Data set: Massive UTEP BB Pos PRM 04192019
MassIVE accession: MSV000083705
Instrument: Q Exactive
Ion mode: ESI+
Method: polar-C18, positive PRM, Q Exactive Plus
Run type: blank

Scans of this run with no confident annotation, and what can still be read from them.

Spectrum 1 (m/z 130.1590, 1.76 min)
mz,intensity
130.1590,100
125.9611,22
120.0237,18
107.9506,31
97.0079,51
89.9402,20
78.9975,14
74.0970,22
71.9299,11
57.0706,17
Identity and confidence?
Ion formula probably C8H20N+.

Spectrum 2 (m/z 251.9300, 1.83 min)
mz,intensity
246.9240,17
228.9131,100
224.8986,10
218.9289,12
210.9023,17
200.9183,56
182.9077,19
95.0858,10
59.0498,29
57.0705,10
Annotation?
Reads as inorganic or metal-containing ion.

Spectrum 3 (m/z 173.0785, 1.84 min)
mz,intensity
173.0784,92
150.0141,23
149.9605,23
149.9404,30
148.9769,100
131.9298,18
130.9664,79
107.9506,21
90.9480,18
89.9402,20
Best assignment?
Ion formula probably C6H14NaO4+. The call may need more than this one scan. Some main peaks are unassigned, so the spectrum may be mixed.

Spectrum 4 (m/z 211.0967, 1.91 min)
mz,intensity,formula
193.9304,12,
187.9836,13,
186.9855,16,
186.9649,16,
158.9885,11,
149.0597,100,C9H9O2+ (C2H6O2 lost)
142.9819,23,
105.0338,59,C7H5O+
95.0859,16,C7H11+
57.0706,16,C4H9+
What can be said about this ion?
Likely formula C11H14O4 ([M+H]+, ion C11H15O4+).
Candidates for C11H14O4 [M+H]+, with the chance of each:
  2-(2-Hydroxyethoxy)ethyl benzoate, O=C(OCCOCCO)c1ccccc1, p=0.37
  something else, p=0.63

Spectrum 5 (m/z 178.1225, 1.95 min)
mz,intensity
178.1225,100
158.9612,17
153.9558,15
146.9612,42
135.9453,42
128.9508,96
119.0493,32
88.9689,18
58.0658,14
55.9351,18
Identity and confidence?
Ion formula probably C11H16NO+. The call may need more than this one scan. Some main peaks are unassigned, so the spectrum may be mixed.

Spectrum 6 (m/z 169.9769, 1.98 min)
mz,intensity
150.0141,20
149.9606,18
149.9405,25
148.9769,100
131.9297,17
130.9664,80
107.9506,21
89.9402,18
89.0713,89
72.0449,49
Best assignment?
Reads as inorganic or metal-containing ion.

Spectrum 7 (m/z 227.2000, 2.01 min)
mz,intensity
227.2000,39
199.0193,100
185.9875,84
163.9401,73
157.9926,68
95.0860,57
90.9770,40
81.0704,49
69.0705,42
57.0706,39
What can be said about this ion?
Likely formula C14H26O2 ([M+H]+, ion C14H27O2+). Some main peaks are unassigned, so the spectrum may be mixed.

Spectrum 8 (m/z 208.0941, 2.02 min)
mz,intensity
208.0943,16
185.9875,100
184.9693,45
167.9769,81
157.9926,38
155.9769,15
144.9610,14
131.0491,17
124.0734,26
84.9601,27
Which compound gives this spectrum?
Ion formula probably C9H15NNaO3+. The call may need more than this one scan. Some main peaks are unassigned, so the spectrum may be mixed.

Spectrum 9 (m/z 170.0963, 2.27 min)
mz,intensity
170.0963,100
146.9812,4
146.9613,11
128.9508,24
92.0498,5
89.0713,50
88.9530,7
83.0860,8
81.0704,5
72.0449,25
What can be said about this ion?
Ion formula probably C12H12N+. Some main peaks are unassigned, so the spectrum may be mixed.

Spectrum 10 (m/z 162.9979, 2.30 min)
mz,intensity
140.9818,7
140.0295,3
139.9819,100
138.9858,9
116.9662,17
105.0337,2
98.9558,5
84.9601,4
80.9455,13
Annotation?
Reads as inorganic or metal-containing ion.

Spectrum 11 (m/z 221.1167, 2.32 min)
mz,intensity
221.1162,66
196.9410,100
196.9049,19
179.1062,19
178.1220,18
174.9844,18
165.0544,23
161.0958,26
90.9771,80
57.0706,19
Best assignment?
Ion formula probably C13H17O3+. The call may need more than this one scan.

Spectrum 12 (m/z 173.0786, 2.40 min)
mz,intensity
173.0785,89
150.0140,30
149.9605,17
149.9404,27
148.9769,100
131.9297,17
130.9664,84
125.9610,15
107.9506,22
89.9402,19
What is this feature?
Ion formula probably C6H14NaO4+. The call may need more than this one scan. Some main peaks are unassigned, so the spectrum may be mixed.

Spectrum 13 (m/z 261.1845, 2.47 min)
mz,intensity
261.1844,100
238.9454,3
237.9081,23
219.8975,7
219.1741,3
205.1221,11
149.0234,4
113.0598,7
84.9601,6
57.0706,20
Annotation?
Ion formula probably C17H25O2+. The call may need more than this one scan.

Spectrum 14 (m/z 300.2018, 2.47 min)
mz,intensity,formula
283.1747,59,C12H27O7+ (NH3 lost)
177.1121,18,
133.0859,58,C6H13O3+ from *CCOCCOCCO
97.1016,11,C7H13+
95.0858,12,C7H11+
89.0601,100,C4H9O2+ from *CCOCCO
83.0860,13,C6H11+
71.0861,16,C5H11+
69.0704,15,C5H9+
57.0706,22,C4H9+
Best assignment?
[M+NH4]+ of C12H26O7, probably Hexaethylene glycol, OCCOCCOCCOCCOCCOCCO. A better scan would help confirm this.
Candidates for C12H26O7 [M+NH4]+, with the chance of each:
  Hexaethylene glycol, OCCOCCOCCOCCOCCOCCO, p=0.79
  something else, p=0.21

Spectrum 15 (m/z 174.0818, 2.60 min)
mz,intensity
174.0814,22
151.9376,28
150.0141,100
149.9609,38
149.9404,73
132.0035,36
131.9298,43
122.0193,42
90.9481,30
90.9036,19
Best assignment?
No annotation.
